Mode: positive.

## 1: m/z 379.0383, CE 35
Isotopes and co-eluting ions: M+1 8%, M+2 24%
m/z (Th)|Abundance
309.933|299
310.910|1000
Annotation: Likely inorganic or metal-containing ion. A better scan would help confirm this. Estimated probability 0.78. tR 21.2 min.

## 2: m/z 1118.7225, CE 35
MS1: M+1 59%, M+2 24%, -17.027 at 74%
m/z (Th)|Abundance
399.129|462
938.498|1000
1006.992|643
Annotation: Best ion formula, uncertain: C60H96N9O11+. This ion alone may not settle the call. Some main peaks are unassigned, so the spectrum may be mixed. tR 20.9 min.

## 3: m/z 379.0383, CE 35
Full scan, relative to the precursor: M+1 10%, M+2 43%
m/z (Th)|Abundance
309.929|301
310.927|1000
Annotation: Likely inorganic or metal-containing ion. A better scan would help confirm this. Estimated probability 0.78. tR 21.3 min.

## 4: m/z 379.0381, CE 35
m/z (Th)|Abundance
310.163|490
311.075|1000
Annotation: Likely inorganic or metal-containing ion. A better scan would help confirm this. Estimated probability 0.78. tR 21.4 min.

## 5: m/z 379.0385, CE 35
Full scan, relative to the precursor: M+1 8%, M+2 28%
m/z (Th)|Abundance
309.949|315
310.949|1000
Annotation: Likely inorganic or metal-containing ion. A better scan would help confirm this. Estimated probability 0.78. tR 20.9 min.

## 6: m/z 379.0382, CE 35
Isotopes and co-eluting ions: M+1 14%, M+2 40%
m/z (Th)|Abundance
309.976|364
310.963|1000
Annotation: Likely inorganic or metal-containing ion. A better scan would help confirm this. Estimated probability 0.78. tR 21.3 min.

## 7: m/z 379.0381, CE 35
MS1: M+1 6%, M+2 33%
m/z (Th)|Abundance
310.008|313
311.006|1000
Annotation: Likely inorganic or metal-containing ion. A better scan would help confirm this. Estimated probability 0.78. tR 20.8 min.

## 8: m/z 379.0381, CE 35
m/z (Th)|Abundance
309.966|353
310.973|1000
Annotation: Likely inorganic or metal-containing ion. A better scan would help confirm this. Estimated probability 0.78. tR 21.4 min.

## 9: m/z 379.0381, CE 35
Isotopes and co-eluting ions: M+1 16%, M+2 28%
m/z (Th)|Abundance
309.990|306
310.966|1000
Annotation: Likely inorganic or metal-containing ion. A better scan would help confirm this. Estimated probability 0.78. tR 20.7 min.

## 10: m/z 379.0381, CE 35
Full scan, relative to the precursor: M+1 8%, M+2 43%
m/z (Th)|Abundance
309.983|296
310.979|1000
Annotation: Likely inorganic or metal-containing ion. A better scan would help confirm this. Estimated probability 0.78. tR 21.4 min.

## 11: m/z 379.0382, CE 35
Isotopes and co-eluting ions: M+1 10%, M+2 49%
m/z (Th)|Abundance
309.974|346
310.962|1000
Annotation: Likely inorganic or metal-containing ion. A better scan would help confirm this. Estimated probability 0.78. tR 21.0 min.

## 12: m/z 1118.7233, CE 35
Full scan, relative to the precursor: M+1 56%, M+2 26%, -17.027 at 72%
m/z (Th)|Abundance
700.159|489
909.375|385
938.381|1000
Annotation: Best ion formula, uncertain: C60H96N9O11+. This ion alone may not settle the call. Some main peaks are unassigned, so the spectrum may be mixed. tR 20.6 min.

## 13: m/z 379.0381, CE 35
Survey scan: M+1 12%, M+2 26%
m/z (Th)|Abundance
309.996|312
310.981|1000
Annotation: Likely inorganic or metal-containing ion. A better scan would help confirm this. Estimated probability 0.78. tR 20.8 min.

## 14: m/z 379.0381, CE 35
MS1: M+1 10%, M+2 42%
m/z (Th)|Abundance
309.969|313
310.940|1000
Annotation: Likely inorganic or metal-containing ion. A better scan would help confirm this. Estimated probability 0.78. tR 21.3 min.

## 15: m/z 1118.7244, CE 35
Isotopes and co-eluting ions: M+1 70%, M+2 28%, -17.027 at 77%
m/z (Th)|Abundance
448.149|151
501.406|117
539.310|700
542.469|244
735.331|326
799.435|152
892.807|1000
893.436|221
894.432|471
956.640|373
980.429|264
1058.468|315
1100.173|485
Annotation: Best ion formula, uncertain: C60H96N9O11+. This ion alone may not settle the call. Some main peaks are unassigned, so the spectrum may be mixed. tR 21.1 min.

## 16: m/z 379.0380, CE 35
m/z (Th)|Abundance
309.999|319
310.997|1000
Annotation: Likely inorganic or metal-containing ion. A better scan would help confirm this. Estimated probability 0.78. tR 21.2 min.

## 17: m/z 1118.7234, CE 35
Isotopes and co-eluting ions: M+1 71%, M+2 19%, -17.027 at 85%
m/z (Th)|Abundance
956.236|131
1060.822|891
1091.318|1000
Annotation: Best ion formula, uncertain: C60H96N9O11+. This ion alone may not settle the call. Some main peaks are unassigned, so the spectrum may be mixed. tR 20.5 min.

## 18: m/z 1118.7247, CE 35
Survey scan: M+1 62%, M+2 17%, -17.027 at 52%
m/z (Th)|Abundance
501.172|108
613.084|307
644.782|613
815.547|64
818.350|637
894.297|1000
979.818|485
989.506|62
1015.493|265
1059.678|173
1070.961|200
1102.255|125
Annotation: Best ion formula, uncertain: C60H96N9O11+. This ion alone may not settle the call. Some main peaks are unassigned, so the spectrum may be mixed. tR 20.7 min.

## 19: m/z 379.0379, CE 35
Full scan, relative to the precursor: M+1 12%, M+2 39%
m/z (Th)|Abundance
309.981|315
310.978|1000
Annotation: Likely inorganic or metal-containing ion. A better scan would help confirm this. Estimated probability 0.78. tR 20.8 min.

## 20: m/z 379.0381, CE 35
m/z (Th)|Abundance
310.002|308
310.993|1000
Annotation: Likely inorganic or metal-containing ion. A better scan would help confirm this. Estimated probability 0.78. tR 20.9 min.

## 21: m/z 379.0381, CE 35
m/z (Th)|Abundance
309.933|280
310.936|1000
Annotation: Likely inorganic or metal-containing ion. A better scan would help confirm this. Estimated probability 0.78. tR 20.9 min.

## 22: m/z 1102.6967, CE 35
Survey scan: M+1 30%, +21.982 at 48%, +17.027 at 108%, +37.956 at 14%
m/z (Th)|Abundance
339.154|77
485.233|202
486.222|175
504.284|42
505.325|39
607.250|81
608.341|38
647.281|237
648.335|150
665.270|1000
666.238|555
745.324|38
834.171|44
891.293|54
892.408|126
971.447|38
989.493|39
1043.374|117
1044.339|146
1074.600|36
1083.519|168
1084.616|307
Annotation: [M+H]+ of C60H92N8O11; a weak lead is Aureobasidin A, CCC(C)C1NC(=O)C2CCCN2C(=O)C(Cc2ccccc2)N(C)C(=O)C(Cc2ccccc2)NC(=O)C(C(C)C)N(C)C(=O)C(C(C)CC)OC(=O)C(C(C)(C)O)N(C)C(=O)C(CC(C)C)NC(=O)C(C(C)C)N(C)C1=O or something close to it. Class: Peptidomimetics. What was isolated is the M+1 isotope of that ion. Estimated probability 0.52. tR 20.9 min.

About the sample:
Organism listed for the study: Brassica oleracea var. capitata
Mass spectrometer: LTQ-FT (Thermo Fisher Scientific)
Sample: tissue: leaf; cultivar: Kanroku; organism: Brassica oleracea var. capitata
Project: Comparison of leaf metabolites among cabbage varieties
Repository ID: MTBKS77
